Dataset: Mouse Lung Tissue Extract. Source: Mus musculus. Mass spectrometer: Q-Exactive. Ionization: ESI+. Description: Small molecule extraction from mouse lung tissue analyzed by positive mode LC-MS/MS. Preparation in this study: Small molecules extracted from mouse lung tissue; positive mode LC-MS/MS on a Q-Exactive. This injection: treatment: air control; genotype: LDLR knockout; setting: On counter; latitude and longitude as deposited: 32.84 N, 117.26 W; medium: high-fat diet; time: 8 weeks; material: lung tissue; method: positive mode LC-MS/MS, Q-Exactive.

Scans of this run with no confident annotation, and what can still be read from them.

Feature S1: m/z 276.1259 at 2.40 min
> 67.055 62 [C5H7+]
> 76.022 82 [C2H6NS+]
> 86.006 117 [C3H4NS+]
> 86.990 94 [C3H3OS+]
> 93.070 130 [C7H9+]
> 97.011 183 [C5H5S+]
> 109.101 126 [C8H13+]
> 132.012 269 [C4H6NO2S+]
> 135.080 67 [C9H11O+]
> 137.096 78 [C9H13O+]
> 151.058 53 [C9H11S+]
> 154.123 252 [C9H16NO+]
> 172.133 125 [C9H18NO2+]
> 177.073 55 [C11H13S+]
> 195.084 120 [C11H15OS+]
> 212.110 333 [C11H18NOS+]
> 213.097 50
> 223.079 62 [C12H15O2S+]
> 230.121 236 [C11H20NO2S+]
> 258.115 181 [C12H20NO3S+]
> 259.103 103
> 276.126 999 [C12H22NO4S+ precursor]
Call: Tentatively 2-(7-carboxyheptyl)-1,3-thiazolidine-4-carboxylic acid, O=C(O)CCCCCCCC1NC(C(=O)O)CS1 (C12H21NO4S, [M+H]+). Likely class: Carboxylic acids and derivatives. (p = 0.68).
Candidates for C12H21NO4S [M+H]+, with the chance of each: 2-(7-carboxyheptyl)-1,3-thiazolidine-4-carboxylic acid, O=C(O)CCCCCCCC1NC(C(=O)O)CS1 0.68; something else 0.32

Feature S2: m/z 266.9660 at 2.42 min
> 59.050 27
> 98.984 261 [H4O4P+]
> 122.984 28
> 140.995 999 [C2H6O5P+]
> 141.998 26
> 150.979 23
> 168.990 870 [C3H6O6P+]
> 169.993 38
> 187.000 23
> 248.955 42 [C3H7O9P2+]
> 266.966 36 [C3H9O10P2+ precursor]
Call: [M+H]+ of C3H8O10P2, probably 2,3-Bisphosphoglyceric acid, O=C(O)C(COP(=O)(O)O)OP(=O)(O)O. Likely class: Organic phosphonic acids and derivatives. (p = 0.77).
Candidates for C3H8O10P2 [M+H]+, with the chance of each: 2,3-Bisphosphoglyceric acid, O=C(O)C(COP(=O)(O)O)OP(=O)(O)O 0.77; 1,3-Bisphosphoglyceric acid, O=C(OP(=O)(O)O)C(O)COP(=O)(O)O 0.09; (1,2-dihydroxy-3-oxo-3-phosphonooxypropyl)phosphonic acid, O=C(OP(=O)(O)O)C(O)C(O)P(=O)(O)O 0.03; something else 0.11

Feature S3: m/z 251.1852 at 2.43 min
> 57.034 62 [C3H5O+]
> 59.050 999 [C3H7O+]
> 60.053 39
> 117.091 165 [C6H13O2+]
Call: Tentatively Tetrapropylene glycol, CC(O)COC(C)COC(C)COC(C)CO (C12H26O5, [M+H]+). Likely class: Organooxygen compounds. (p = 0.53).
Candidates for C12H26O5 [M+H]+, with the chance of each: Tetrapropylene glycol, CC(O)COC(C)COC(C)COC(C)CO 0.53; CC(O)COCC(C)OC(C)COCC(C)O 0.07; 1-[2-[2-(2-hydroxypropoxy)propoxy]propoxy]propan-2-ol, CC(O)COCC(C)OCC(C)OCC(C)O 0.06; 3-[3-[3-(3-hydroxypropoxy)propoxy]propoxy]propan-1-ol, OCCCOCCCOCCCOCCCO 0.04; something else 0.30

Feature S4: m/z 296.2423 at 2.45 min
> 57.034 58 [C3H5O+]
> 59.050 999 [C3H7O+]
> 60.053 38
> 85.029 54 [C4H5O2+]
> 86.097 21
> 117.091 453 [C6H13O2+]
> 118.095 37
> 135.103 33
> 136.062 112
> 175.135 94
> 251.162 29
> 251.185 428 [C12H27O5+]
> 252.192 67
Call: Best ion formula, uncertain: C14H34NO5+. (p = 0.71).
Candidates for C14H30O5 [M+NH4]+, with the chance of each: CCOCC(C)OCC(C)OCC(C)OCC(C)O 0.27; 2-[2-[2-(2-ethoxypropoxy)propoxy]propoxy]propan-1-ol, CCOC(C)COC(C)COC(C)COC(C)CO 0.08; CCOCCCOCCCOCCCOCCCO (in silico) 0.03; something else 0.62

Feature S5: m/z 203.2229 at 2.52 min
> 56.966 23
> 58.066 24
> 60.045 73
> 72.081 33
> 81.070 24
> 84.082 87 [C5H10N+]
> 84.960 29
> 85.029 82
> 100.113 64 [C6H14N+]
> 112.112 959
> 113.116 66
> 129.139 999 [C7H17N2+ (*CCCCNCCCN)]
> 130.067 94
> 130.144 99
> 138.057 21
> 139.984 28
> 146.062 75
> 146.962 31
> 162.009 34
> 187.081 66
> 188.073 70
> 203.226 89
Call: [M+H]+ of C10H26N4, probably Spermine, NCCCNCCCCNCCCN. (p = 0.90).
Candidates for C10H26N4 [M+H]+, with the chance of each: Spermine, NCCCNCCCCNCCCN 0.90; something else 0.10

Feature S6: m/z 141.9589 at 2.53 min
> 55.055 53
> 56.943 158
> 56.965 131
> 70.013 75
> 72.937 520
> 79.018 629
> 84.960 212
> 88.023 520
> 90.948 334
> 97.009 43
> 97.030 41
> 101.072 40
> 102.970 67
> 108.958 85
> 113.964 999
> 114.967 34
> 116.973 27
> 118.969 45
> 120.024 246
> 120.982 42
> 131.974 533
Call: Reads as inorganic or metal-containing ion. (p = 0.80)

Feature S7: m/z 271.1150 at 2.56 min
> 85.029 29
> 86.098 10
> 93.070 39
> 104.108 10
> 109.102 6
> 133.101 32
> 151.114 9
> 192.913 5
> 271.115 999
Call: Small ions: 133.101 C10H13+, 109.102 C8H13+, 93.070 C7H9+, 85.029 C4H5O2+.

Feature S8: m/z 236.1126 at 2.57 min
> 55.935 26
> 57.032 26
> 57.034 121 [C3H5O+]
> 57.071 30
> 117.056 31
> 120.082 42
> 159.065 999 [C7H11O4+]
> 160.071 106
> 172.955 21
> 177.056 31
> 179.109 38
> 192.104 21
> 196.063 98
> 200.926 20
> 201.926 35
> 213.923 134
Call: [M+NH4]+ of C9H14O6, probably triacetin, CC(=O)OCC(COC(C)=O)OC(C)=O. (p = 0.73).
Candidates for C9H14O6 [M+NH4]+, with the chance of each: triacetin, CC(=O)OCC(COC(C)=O)OC(C)=O 0.73; 1,1-diacetyloxypropan-2-yl acetate, CC(=O)OC(C)C(OC(C)=O)OC(C)=O 0.09; 2,2-diacetyloxypropyl acetate, CC(=O)OCC(C)(OC(C)=O)OC(C)=O 0.04; something else 0.14

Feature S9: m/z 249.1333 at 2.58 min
> 55.055 100 [C4H7+]
> 59.050 102 [C3H7O+]
> 62.990 63
> 69.070 720 [C5H9+]
> 87.026 74
> 88.039 76
> 111.044 300 [C6H7O2+]
> 111.117 265 [C8H15+]
> 115.075 238 [C6H11O2+]
> 122.027 227
> 127.112 137 [C8H15O+]
> 129.055 139 [C6H9O3+]
> 143.071 132 [C7H11O3+]
> 155.070 108 [C8H11O3+]
> 159.084 301
> 160.087 79
> 161.082 211
> 161.101 999
> 173.081 106 [C8H13O4+]
> 187.097 151 [C9H15O4+]
> 217.107 136 [C10H17O5+]
> 233.120 239
Call: C11H21O6+; most likely C11H20O6 as [M+H]+. No structure assigned. (p = 0.96).
Candidates for C11H20O6 [M+H]+, with the chance of each: O=C(O)CCCCCC(=O)OCCOCCO (in silico) 0.06; 6-O-[2-(2-hydroxyethoxy)ethyl] 1-O-methyl hexanedioate, COC(=O)CCCCC(=O)OCCOCCO (in silico) 0.04; COCCOC(=O)CCCCC(=O)OCCO (in silico) 0.03; something else 0.87

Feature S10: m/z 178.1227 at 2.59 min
> 58.066 217 [C3H8N+]
> 59.074 17
> 88.022 61
> 91.054 152 [C7H7+]
> 92.058 25
> 107.050 15
> 117.070 88 [C9H9+]
> 118.074 39
> 119.049 534 [C8H7O+]
> 120.054 42
> 121.066 27 [C8H9O+]
> 131.087 47
> 132.090 13
> 135.082 15
> 154.943 28
> 155.975 51
> 162.057 44
> 172.952 114
> 174.985 69
> 178.123 999 [C11H16NO+ precursor]
Call: Ion formula C11H16NO+; adduct and structure open. This scan alone may not settle the call. (p = 0.97).
Candidates for C11H16NO [M]+, with the chance of each: (2-formylphenyl)methyl-trimethylazanium, C[N+](C)(C)Cc1ccccc1C=O 0.25; (3-formylphenyl)methyl-trimethylazanium, C[N+](C)(C)Cc1cccc(C=O)c1 0.20; trimethyl(phenacyl)azanium, C[N+](C)(C)CC(=O)c1ccccc1 0.09; something else 0.46

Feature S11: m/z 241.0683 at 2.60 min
> 57.089 61
> 58.066 145
> 59.890 58
> 69.014 77
> 109.102 90
> 159.067 395
> 181.050 999 [C9H9O4+]
> 194.947 130
> 197.012 79
> 217.962 110
> 241.068 883 [C9H14NaO6+ precursor]
Call: [M+Na]+ of C9H14O6, probably triacetin, CC(=O)OCC(COC(C)=O)OC(C)=O. This scan alone may not settle the call. (p = 0.84).
Candidates for C9H14O6 [M+Na]+, with the chance of each: triacetin, CC(=O)OCC(COC(C)=O)OC(C)=O 0.84; something else 0.16

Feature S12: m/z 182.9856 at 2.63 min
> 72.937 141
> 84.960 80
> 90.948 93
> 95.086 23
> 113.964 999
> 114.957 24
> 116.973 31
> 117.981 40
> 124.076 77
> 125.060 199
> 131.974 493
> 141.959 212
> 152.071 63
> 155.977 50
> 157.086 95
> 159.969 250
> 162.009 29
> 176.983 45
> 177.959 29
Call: Reads as inorganic or metal-containing ion. (p = 0.80)

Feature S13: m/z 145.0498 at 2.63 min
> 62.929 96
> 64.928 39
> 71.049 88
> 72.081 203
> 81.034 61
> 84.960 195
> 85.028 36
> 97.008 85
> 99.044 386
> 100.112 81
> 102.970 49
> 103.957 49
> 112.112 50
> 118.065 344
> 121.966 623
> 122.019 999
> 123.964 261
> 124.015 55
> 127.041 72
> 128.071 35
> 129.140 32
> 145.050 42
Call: Ion formula C6H9O4+; adduct and structure open. Much of the strong signal is not assigned to this ion.

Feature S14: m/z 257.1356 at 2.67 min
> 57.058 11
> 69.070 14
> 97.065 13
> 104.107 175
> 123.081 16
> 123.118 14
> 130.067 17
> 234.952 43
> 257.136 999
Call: Best ion formula, uncertain: C11H22NaO5+. This ion alone may not settle the call.

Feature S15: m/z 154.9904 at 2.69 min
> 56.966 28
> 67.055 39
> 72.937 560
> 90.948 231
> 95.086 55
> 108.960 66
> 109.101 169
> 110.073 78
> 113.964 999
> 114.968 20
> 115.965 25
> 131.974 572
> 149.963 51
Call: Reads as inorganic or metal-containing ion. (p = 0.80)
